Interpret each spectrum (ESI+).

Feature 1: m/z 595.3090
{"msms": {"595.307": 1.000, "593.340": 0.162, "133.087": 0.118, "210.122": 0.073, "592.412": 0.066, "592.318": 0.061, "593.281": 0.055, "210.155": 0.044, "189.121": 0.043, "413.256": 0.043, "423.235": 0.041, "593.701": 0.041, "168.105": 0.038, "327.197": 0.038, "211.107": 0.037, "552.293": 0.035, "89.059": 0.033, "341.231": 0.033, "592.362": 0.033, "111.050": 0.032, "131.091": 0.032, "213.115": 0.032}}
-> Ion formula probably C30H44N4NaO7+. This ion alone may not settle the call. Elutes at 5.2 min.

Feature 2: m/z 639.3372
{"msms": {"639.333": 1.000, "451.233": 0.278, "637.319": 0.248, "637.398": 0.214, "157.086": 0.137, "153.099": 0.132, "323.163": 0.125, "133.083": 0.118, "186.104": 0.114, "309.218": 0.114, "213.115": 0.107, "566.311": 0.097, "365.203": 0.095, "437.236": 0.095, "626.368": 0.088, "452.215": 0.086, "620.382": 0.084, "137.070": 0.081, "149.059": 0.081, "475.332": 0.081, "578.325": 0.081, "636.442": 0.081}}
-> Ion formula probably C31H52NaO12+. A better scan would help confirm this. Elutes at 5.2 min.

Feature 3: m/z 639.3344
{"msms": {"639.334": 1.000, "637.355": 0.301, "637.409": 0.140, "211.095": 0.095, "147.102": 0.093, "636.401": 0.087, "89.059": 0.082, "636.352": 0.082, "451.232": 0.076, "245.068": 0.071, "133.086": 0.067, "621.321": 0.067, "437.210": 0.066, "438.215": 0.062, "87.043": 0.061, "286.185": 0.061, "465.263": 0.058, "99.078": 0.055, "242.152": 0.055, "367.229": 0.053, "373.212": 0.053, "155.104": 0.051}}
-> Ion formula probably C31H52NaO12+. A better scan would help confirm this. Elutes at 5.2 min.

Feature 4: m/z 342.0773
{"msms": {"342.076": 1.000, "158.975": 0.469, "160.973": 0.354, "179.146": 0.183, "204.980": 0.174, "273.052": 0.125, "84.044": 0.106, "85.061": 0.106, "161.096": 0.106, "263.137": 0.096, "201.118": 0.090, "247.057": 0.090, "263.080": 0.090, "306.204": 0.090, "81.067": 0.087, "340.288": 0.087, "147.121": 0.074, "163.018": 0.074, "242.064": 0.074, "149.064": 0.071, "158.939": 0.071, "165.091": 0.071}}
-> Tentatively Propiconazole, CCCC1COC(Cn2cncn2)(c2ccc(Cl)cc2Cl)O1 (C15H17Cl2N3O2, [M+H]+). Elutes at 5.3 min.

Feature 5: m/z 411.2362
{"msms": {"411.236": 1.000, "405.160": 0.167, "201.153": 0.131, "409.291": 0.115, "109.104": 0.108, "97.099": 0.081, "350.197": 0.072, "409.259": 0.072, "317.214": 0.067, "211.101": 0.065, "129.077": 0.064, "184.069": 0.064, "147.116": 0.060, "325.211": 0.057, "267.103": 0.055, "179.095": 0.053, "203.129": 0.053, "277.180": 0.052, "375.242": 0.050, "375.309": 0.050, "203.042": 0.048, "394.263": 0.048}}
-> Ion formula probably C22H35O7+. A better scan would help confirm this. Elutes at 5.3 min.

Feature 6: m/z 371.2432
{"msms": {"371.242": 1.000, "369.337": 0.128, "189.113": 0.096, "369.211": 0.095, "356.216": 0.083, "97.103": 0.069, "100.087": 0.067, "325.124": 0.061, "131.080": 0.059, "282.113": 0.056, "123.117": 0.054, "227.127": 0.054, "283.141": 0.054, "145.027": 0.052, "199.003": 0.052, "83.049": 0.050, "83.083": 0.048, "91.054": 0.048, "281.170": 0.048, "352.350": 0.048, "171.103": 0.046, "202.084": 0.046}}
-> Ion formula probably C20H35O6+. A better scan would help confirm this. Elutes at 5.3 min.

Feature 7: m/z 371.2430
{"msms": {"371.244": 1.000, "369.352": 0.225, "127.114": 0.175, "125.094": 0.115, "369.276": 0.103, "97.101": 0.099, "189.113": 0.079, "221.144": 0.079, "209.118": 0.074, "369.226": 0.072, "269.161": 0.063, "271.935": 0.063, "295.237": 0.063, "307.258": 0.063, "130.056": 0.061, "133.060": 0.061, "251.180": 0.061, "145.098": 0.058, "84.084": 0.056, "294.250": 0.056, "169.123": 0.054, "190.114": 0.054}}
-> Ion formula probably C20H35O6+. A better scan would help confirm this. Elutes at 5.3 min.

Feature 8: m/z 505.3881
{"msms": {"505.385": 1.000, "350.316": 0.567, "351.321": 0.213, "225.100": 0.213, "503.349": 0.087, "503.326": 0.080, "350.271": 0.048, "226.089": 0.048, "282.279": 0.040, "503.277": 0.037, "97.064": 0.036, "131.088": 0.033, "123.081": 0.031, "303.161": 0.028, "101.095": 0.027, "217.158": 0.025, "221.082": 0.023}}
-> Ion formula probably C31H53O5+. A better scan would help confirm this. Elutes at 5.3 min.
